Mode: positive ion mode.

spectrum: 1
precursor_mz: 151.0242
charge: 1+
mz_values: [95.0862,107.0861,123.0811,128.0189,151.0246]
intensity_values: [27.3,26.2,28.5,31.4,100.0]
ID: Ion formula probably C4H7O6+. Possibly formed in the source. RT 7.9 min.

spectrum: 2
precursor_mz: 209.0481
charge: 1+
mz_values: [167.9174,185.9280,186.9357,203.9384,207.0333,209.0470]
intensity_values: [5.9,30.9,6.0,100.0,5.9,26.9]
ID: Reads as inorganic or metal-containing ion. This scan alone may not settle the call. Confidence 0.78. RT 8.0 min.

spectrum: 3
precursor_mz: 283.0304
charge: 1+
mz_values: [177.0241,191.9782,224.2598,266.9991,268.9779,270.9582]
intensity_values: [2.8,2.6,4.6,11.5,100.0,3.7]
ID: Reads as inorganic or metal-containing ion. Confidence 0.80. RT 7.9 min.

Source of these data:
Species: Nostoc sp. PCC 7120
Instrument: Q Exactive HF
Material: cell pellet
Method: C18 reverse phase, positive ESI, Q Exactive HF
Extract: methanol-water (4:1)
Dataset: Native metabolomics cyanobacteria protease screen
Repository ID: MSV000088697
